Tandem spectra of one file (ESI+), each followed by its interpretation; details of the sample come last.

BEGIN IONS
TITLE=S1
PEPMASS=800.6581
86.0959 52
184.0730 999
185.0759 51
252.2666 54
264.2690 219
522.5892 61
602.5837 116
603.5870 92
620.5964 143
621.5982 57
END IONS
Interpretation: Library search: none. No formula scored well. Neutral losses: C6H12O6 to 620.5964. Small ions: 86.0959 C5H12N+. Retention 9.7 min.

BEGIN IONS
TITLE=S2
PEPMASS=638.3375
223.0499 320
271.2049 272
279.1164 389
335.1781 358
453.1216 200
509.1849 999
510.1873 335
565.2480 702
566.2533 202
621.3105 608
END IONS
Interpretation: Ion formula probably C33H54NO7P2+. (p = 0.59). Retention 9.8 min.
Assigned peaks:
621.3105 C33H51O7P2+ (NH3 lost)
565.2480 C29H43O7P2+ (C4H11N lost)
509.1849 C25H35O7P2+
453.1216 C21H27O7P2+
279.1164 C22H15+
271.2049 C19H27O+
223.0499 C4H17O6P2+
Possible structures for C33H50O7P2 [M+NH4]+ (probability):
CC(C)(C)c1ccc(OP2OCC3(CO2)COP(=O)(Oc2ccc(C(C)(C)C)cc2C(C)(C)C)OC3)c(C(C)(C)C)c1 (0.39)
something else (0.61)

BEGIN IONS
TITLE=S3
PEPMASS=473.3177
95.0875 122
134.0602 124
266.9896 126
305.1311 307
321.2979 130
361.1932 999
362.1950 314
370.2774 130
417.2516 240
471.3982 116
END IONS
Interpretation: Ion formula probably C29H46O3P+. A better scan would help confirm this. Retention 9.8 min.

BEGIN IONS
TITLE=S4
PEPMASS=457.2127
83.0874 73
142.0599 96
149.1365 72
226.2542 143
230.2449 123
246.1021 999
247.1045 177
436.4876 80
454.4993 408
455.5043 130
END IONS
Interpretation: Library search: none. No formula scored well. Small ions: 142.0599 C5H8N3O2+. Retention 9.9 min.

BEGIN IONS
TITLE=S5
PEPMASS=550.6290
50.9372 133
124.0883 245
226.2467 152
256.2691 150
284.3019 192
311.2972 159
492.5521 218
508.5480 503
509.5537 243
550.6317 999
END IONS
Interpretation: Ion formula probably C38H80N+. Some main peaks are unassigned, so the spectrum may be mixed. Retention 10.1 min.

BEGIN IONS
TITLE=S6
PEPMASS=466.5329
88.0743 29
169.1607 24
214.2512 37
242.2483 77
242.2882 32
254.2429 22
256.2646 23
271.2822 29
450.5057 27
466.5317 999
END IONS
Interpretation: Ion formula probably C32H68N+. A better scan would help confirm this. Retention 10.2 min.

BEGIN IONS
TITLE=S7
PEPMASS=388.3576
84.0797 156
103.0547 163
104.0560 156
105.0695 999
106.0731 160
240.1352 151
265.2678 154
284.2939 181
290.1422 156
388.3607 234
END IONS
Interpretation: C26H46NO+; most likely C26H45NO as [M+H]+. No structure assigned. Some main peaks are unassigned, so the spectrum may be mixed. Retention 10.2 min.

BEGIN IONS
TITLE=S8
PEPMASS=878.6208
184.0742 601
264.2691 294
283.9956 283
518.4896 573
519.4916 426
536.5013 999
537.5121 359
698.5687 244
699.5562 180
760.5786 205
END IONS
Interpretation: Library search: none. No formula scored well. Retention 10.2 min.

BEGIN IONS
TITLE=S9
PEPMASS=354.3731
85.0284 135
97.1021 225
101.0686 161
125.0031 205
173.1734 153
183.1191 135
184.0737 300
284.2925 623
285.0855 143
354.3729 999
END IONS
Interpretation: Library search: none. No formula scored well. Small ions: 97.1021 C7H13+, 85.0284 C4H5O2+. Retention 10.3 min.

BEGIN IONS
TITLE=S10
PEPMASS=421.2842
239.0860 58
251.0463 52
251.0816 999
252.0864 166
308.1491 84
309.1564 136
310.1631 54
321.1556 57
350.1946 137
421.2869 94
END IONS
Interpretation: Ion formula probably C27H37N2O2+. A better scan would help confirm this. (p = 0.82). Retention 10.5 min.
Assigned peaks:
421.2869 C27H37N2O2+ (precursor)
251.0816 C15H11N2O2+
Possible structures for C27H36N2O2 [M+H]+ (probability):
CCCCC(CC)CNc1ccc(NCCC(C)C)c2c1C(=O)c1ccccc1C2=O (0.10)
1-(2-ethylhexylamino)-4-(pentylamino)anthracene-9,10-dione, CCCCCNc1ccc(NCC(CC)CCCC)c2c1C(=O)c1ccccc1C2=O (0.08)
something else (0.82)

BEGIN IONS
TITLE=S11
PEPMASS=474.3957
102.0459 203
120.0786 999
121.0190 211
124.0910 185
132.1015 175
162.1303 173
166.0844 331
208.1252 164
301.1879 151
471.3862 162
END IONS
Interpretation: Ion formula probably C30H52NO3+. Some main peaks are unassigned, so the spectrum may be mixed. Retention 10.5 min.

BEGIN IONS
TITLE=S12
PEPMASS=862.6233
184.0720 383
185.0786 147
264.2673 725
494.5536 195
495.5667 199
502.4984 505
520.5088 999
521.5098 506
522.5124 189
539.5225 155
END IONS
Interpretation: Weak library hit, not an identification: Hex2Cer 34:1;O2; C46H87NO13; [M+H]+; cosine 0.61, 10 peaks. No formula scored well. Retention 10.5 min.

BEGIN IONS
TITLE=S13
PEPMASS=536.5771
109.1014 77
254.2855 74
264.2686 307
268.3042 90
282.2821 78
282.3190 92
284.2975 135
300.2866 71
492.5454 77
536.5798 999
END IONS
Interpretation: Ion formula probably C36H74NO+. A better scan would help confirm this. Retention 10.6 min.

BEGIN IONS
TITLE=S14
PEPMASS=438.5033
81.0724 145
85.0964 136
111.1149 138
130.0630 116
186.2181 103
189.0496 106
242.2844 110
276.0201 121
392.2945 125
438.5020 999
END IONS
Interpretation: Ion formula probably C30H64N+. Retention 10.6 min.

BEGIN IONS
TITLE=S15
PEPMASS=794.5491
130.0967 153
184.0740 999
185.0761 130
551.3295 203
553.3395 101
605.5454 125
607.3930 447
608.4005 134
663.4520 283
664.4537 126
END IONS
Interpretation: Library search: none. No formula scored well. Small ions: 130.0967 C5H12N3O+. Retention 10.7 min.

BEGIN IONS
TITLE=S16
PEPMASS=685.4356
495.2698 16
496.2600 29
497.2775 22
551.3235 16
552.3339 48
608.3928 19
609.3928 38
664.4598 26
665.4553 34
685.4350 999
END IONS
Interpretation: Ion formula probably C42H63NaO4P+. Another ion of the same compound would help confirm this. Retention 10.7 min.

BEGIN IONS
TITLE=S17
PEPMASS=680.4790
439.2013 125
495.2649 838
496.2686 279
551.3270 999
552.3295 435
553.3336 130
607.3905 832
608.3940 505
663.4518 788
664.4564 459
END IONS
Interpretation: Likely Tris(2,4-di-tert-butylphenyl)phosphate, CC(C)(C)c1ccc(OP(=O)(Oc2ccc(C(C)(C)C)cc2C(C)(C)C)Oc2ccc(C(C)(C)C)cc2C(C)(C)C)c(C(C)(C)C)c1 (C42H63O4P, [M+NH4]+). Class: Organic phosphoric acids and derivatives. (p = 0.82). Retention 10.7 min.
Assigned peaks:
664.4564 C42H65O4P+•
663.4518 C42H64O4P+ (NH3 lost)
607.3905 C38H56O4P+ (C4H11N lost)
551.3270 C34H48O4P+
495.2649 C30H40O4P+
439.2013 C26H32O4P+
Possible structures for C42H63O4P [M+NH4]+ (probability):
Tris(2,4-di-tert-butylphenyl)phosphate, CC(C)(C)c1ccc(OP(=O)(Oc2ccc(C(C)(C)C)cc2C(C)(C)C)Oc2ccc(C(C)(C)C)cc2C(C)(C)C)c(C(C)(C)C)c1 (0.82)
something else (0.18)

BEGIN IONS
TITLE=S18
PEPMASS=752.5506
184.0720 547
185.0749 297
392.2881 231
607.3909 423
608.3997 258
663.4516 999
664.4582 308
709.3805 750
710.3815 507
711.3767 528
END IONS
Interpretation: Ion formula probably C41H80NNaO7P+. Another ion of the same compound would help confirm this. Some main peaks are unassigned, so the spectrum may be mixed. Retention 10.9 min.

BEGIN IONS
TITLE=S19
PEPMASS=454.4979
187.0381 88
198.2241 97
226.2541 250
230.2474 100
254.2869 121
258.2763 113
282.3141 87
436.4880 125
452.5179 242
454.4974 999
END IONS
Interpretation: Ion formula probably C30H64NO+. Retention 11.2 min.

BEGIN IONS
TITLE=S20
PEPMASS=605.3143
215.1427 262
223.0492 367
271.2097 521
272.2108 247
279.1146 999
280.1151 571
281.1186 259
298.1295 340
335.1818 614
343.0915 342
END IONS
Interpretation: Tentatively Bis (2,4-di-tert-butylphenyl) pentaerythritol diphosphite, CC(C)(C)c1ccc(OP2OCC3(CO2)COP(Oc2ccc(C(C)(C)C)cc2C(C)(C)C)OC3)c(C(C)(C)C)c1 (C33H50O6P2, [M+H]+). Retention 11.4 min.

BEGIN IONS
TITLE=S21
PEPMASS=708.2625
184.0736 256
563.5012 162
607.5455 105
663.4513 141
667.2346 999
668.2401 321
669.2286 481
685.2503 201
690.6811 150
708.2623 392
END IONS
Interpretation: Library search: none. No formula scored well. Retention 11.4 min.

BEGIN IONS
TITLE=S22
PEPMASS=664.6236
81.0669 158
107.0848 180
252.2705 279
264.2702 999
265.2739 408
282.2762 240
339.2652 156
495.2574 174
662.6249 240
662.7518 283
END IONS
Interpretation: The ion is C42H82NO4+. A better scan would help confirm this. Some main peaks are unassigned, so the spectrum may be mixed. Retention 11.4 min.

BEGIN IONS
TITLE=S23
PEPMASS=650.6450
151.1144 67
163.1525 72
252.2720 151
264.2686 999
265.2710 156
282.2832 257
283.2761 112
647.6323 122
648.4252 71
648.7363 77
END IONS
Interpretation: C42H84NO3+; most likely C42H83NO3 as [M+H]+. No structure assigned. Class: Sphingolipids. (p = 0.76). Retention 11.5 min.
Assigned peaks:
264.2686 C18H34N+

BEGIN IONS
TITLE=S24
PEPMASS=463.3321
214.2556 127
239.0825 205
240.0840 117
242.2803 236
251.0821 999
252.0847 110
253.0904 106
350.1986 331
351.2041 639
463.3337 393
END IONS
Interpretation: C30H43N2O2+; most likely C30H42N2O2 as [M+H]+. No structure assigned. (p = 0.80). Retention 11.6 min.
Assigned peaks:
463.3337 C30H43N2O2+ (precursor)
351.2041 C22H27N2O2+
350.1986 C22H26N2O2+•
251.0821 C15H11N2O2+
239.0825 C14H11N2O2+
Possible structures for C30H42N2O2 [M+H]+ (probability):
1,4-bis(2-ethylhexylamino)anthracene-9,10-dione, CCCCC(CC)CNc1ccc(NCC(CC)CCCC)c2c1C(=O)c1ccccc1C2=O (0.29)
1,4-bis(octylamino)anthracene-9,10-dione, CCCCCCCCNc1ccc(NCCCCCCCC)c2c1C(=O)c1ccccc1C2=O (0.14)
1-(2-ethylhexylamino)-4-(octylamino)anthracene-9,10-dione, CCCCCCCCNc1ccc(NCC(CC)CCCC)c2c1C(=O)c1ccccc1C2=O (0.06)
1,5-bis(octylamino)anthracene-9,10-dione, CCCCCCCCNc1cccc2c1C(=O)c1cccc(NCCCCCCCC)c1C2=O (0.04)
1,8-bis(octylamino)anthracene-9,10-dione, CCCCCCCCNc1cccc2c1C(=O)c1c(NCCCCCCCC)cccc1C2=O (0.03)
something else (0.44)

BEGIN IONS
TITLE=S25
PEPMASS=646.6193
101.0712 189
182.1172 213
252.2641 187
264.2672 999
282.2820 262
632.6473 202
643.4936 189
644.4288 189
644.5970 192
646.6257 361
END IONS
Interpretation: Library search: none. No formula scored well. Small ions: 101.0712 C4H9N2O+. Retention 11.6 min.

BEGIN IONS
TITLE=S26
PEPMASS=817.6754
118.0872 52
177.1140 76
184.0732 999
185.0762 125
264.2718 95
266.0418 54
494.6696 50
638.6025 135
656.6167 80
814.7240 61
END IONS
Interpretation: Ion formula probably C46H94N2O7P+. A better scan would help confirm this. (p = 0.69). Retention 11.7 min.
Assigned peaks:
266.0418 C8H13NO7P+

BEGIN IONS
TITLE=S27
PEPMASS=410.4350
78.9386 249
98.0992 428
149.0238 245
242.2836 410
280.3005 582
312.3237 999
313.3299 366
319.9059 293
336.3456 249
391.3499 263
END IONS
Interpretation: Ion formula probably C27H56NO+. Some main peaks are unassigned, so the spectrum may be mixed. Retention 11.8 min.

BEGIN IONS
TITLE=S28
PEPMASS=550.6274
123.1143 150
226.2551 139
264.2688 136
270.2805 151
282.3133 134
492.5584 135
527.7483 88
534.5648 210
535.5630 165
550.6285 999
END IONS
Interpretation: Ion formula probably C38H80N+. Retention 11.8 min.

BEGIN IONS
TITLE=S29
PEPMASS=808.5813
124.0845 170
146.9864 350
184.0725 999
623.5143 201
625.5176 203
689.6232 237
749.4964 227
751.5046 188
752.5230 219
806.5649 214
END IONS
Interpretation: Ion formula probably C46H83NO8P+. A better scan would help confirm this. Retention 11.8 min.

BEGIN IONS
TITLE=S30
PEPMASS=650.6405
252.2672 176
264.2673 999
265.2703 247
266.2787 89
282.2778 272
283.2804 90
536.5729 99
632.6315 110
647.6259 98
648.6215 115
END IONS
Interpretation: A weak lead: Cer 42:1;O2, C42H83NO3, [M+H]+. (p = 0.64). Retention 11.9 min.
Assigned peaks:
632.6315 C42H82NO2+ (H2O lost)
536.5729 C36H74NO+
282.2778 C18H36NO+
264.2673 C18H34N+
252.2672 C17H34N+

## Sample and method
Study organism: Pseudomonas aeruginosa group
Instrument: maXis
This injection: material: sputum culture in artificial CF medium; setting: pH 7.5; health: cystic fibrosis
Project: WinCF pH Experiments
Tags: cystic fibrosis
MassIVE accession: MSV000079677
